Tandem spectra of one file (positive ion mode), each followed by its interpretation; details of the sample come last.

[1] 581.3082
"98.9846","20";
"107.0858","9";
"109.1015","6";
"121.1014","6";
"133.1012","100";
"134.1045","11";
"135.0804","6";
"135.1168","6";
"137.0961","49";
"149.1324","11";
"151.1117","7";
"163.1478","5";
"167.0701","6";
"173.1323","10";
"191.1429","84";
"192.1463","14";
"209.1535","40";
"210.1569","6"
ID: Small ions: 173.1323 C13H17+, 163.1478 C12H19+, 151.1117 C10H15O+, 149.1324 C11H17+, 137.0961 C9H13O+, 135.1168 C10H15+, 109.1015 C8H13+, 107.0858 C8H11+. Candidate ion formulas, none certain: C29H45N2O10+ (88% of fragment height). tR 162 s.

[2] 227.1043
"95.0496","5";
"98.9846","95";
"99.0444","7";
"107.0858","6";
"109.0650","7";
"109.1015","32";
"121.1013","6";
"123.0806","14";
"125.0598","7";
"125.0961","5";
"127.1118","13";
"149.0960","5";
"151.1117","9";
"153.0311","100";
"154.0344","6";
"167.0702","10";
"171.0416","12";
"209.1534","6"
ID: Precursor loses C4H8 to 171.0416. Candidate ion formulas, none certain: C8H20O5P+ (75% of fragment height); C13H16NaO2+ (89% of fragment height). The first would be C8H19O5P as [M+H]+. If C8H20O5P+: peaks explained: 171.0416 C4H12O5P+, 153.0311 C4H10O4P+, 127.1118 C8H15O+, 125.0598 C7H9O2+, 109.1015 C8H13+, 109.0650 C7H9O+, 107.0858 C8H11+, 99.0444 C5H7O2+, 98.9846 H4O4P+, 95.0496 C6H7O+. tR 102 s.

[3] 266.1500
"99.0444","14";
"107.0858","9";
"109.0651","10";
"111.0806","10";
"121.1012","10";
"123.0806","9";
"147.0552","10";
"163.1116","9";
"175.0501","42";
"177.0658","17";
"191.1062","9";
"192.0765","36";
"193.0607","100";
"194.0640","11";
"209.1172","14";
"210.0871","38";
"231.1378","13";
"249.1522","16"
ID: Precursor loses C4H8 to 210.0871. Candidate ion formulas, none certain: C13H20N3O3+ (79% of fragment height). The first would be C13H19N3O3 as [M+H]+. If C13H20N3O3+: peaks explained: 210.0871 C9H12N3O3+, 209.1172 C12H17O3+, 193.0607 C9H9N2O3+, 192.0765 C9H10N3O2+, 191.1062 C12H15O2+, 177.0658 C9H9N2O2+, 163.1116 C11H15O+, 147.0552 C8H7N2O+, 111.0806 C7H11O+, 109.0651 C7H9O+, 107.0858 C8H11+, 99.0444 C5H7O2+. tR 212 s.

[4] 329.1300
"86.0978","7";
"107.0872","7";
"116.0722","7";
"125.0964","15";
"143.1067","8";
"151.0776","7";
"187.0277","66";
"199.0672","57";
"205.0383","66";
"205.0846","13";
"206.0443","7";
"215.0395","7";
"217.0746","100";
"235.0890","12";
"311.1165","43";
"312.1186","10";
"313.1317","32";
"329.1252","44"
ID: Small ions: 143.1067 C8H15O2+. tR 61 s.

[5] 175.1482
"81.0712","8";
"91.0557","12";
"93.0713","10";
"95.0870","8";
"105.0702","23" <C8H9+>;
"107.0859","11" <C8H11+>;
"117.0716","9";
"119.0857","61" <C9H11+>;
"121.0649","13";
"131.0857","15" <C10H11+>;
"133.1012","63";
"134.1046","8";
"145.0285","11";
"147.1187","9";
"149.0597","15";
"159.0804","9";
"159.1166","9" <C12H15+>;
"175.1481","100" <C13H19+ precursor>
ID: The ion is C13H19+. This scan alone may not settle the call. Estimated probability 0.97. tR 166 s.

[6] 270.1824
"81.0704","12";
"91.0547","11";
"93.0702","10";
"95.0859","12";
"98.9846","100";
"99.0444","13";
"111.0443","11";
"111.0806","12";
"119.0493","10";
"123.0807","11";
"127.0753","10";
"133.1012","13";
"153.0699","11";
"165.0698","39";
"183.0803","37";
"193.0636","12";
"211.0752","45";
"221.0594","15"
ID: Small ions: 127.0753 C7H11O2+, 111.0806 C7H11O+, 111.0443 C6H7O2+, 99.0444 C5H7O2+, 95.0859 C7H11+, 93.0702 C7H9+, 91.0547 C7H7+, 81.0704 C6H9+. tR 193 s.

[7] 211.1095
"95.0859","5" <C7H11+>;
"98.9845","100" <H4O4P+>;
"107.0858","4" <C8H11+>;
"109.1014","15" <C8H13+>;
"119.0856","4";
"133.1011","5";
"135.1167","14";
"137.0960","3";
"167.0701","21";
"175.1479","5";
"193.1585","4"
ID: Ion C8H20O4P+, likely [M+H]+ of C8H19O4P; structure open. Estimated probability 0.78. tR 163 s.

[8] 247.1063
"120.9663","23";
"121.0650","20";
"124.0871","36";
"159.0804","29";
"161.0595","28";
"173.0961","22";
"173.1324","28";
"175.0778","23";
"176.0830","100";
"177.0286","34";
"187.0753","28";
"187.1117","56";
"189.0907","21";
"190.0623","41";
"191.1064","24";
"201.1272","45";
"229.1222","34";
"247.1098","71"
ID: Small ions: 124.0871 C6H10N3+, 121.0650 C8H9O+. tR 191 s.

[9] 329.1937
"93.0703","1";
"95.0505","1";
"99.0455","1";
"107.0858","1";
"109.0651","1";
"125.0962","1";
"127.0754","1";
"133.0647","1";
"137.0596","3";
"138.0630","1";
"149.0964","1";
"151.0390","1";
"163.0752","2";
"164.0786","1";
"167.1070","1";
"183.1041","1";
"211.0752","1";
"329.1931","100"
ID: Small ions: 127.0754 C7H11O2+, 109.0651 C7H9O+, 107.0858 C8H11+, 93.0703 C7H9+. tR 176 s.

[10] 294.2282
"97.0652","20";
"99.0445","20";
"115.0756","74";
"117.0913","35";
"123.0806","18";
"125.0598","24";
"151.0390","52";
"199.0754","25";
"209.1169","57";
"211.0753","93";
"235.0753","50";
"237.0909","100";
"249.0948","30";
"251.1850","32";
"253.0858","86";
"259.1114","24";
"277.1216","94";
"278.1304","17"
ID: Small ions: 117.0913 C6H13O2+. tR 145 s.

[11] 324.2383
"81.0340","3";
"95.0495","4" <C6H7O+>;
"97.0652","21" <C6H9O+>;
"99.0445","8" <C5H7O2+>;
"107.0858","3";
"109.0651","5" <C7H9O+>;
"111.0807","4";
"115.0756","100" <C6H11O2+>;
"116.0789","8";
"117.0912","17" <C6H13O2+>;
"123.0806","4";
"125.0963","4";
"140.0468","3";
"173.1173","3";
"175.1329","5" <C9H19O3+>;
"181.0494","40";
"182.0529","4";
"309.2267","4"
ID: Tentative composition C15H34NO6+. This ion alone may not settle the call. Estimated probability 0.71. tR 175 s.

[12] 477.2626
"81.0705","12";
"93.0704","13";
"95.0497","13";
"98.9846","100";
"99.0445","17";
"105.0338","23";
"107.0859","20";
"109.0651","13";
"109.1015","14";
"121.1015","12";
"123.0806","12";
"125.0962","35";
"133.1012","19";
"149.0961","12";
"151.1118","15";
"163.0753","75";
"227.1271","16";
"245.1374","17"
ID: Small ions: 151.1118 C10H15O+, 109.1015 C8H13+, 109.0651 C7H9O+, 107.0859 C8H11+, 99.0445 C5H7O2+, 95.0497 C6H7O+, 93.0704 C7H9+, 81.0705 C6H9+. Candidate ion formulas, none certain: C23H42O8P+ (100% of fragment height). tR 230 s.

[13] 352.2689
"95.0496","6" <C6H7O+>;
"97.0652","15" <C6H9O+>;
"99.0445","9" <C5H7O2+>;
"107.0494","10" <C7H7O+>;
"107.0858","7" <C8H11+>;
"109.0651","8" <C7H9O+>;
"115.0756","100" <C6H11O2+>;
"116.0804","7";
"117.0912","46" <C6H13O2+>;
"123.0807","7";
"125.0961","6";
"135.0804","6";
"149.0961","6";
"173.1196","5";
"175.1328","18" <C9H19O3+>;
"258.0874","6";
"309.2267","27" <C15H33O6+>;
"335.2249","6"
ID: Tentative composition C17H38NO6+. Estimated probability 0.58. tR 175 s.

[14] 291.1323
"93.0704","7" <C7H9+>;
"95.0859","8" <C7H11+>;
"99.0444","10" <C5H7O2+>;
"107.0857","10" <C8H11+>;
"109.0650","9" <C7H9O+>;
"123.0806","8";
"125.0962","9";
"130.0653","12" <C9H8N+>;
"145.0760","100" <C9H9N2+>;
"146.0793","11";
"148.0756","10" <C9H10NO+>;
"149.0960","8";
"173.0709","88" <C10H9N2O+>;
"174.0745","12";
"191.0814","45" <C10H11N2O2+>;
"217.0607","8" <C11H9N2O3+>;
"273.1842","7";
"291.1329","30" <C15H19N2O4+ precursor>
ID: Tentative composition C15H19N2O4+. This spectrum alone may not be enough to confirm it. Estimated probability 0.82. tR 219 s.
Candidates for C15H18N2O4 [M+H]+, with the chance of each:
- COC(=O)CCC1NC(=O)C(Cc2ccccc2)NC1=O: 0.46
- none of these: 0.54

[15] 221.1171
"95.0496","4";
"99.0445","6" <C5H7O2+>;
"109.0651","4" <C7H9O+>;
"119.0857","4";
"123.0806","8";
"135.0805","4";
"137.0598","3";
"149.0234","10" <C8H5O3+>;
"149.0708","14";
"161.0959","4";
"163.0752","4";
"163.1117","6" <C11H15O+>;
"165.0910","5" <C10H13O2+>;
"167.0815","14";
"177.0910","100" <C11H13O2+>;
"178.0943","14";
"205.1223","4";
"221.1165","4" <C13H17O3+ precursor>
ID: Ion C13H17O3+, likely [M+H]+ of C13H16O3; structure open. Estimated probability 0.80. tR 166 s.

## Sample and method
Listed for the study as a whole: Homo sapiens, environmental samples
Mass spectrometer: Orbitrap (Q-Exactive)
Preparation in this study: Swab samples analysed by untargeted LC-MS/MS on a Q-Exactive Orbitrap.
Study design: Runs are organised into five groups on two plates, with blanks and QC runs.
Material: swab
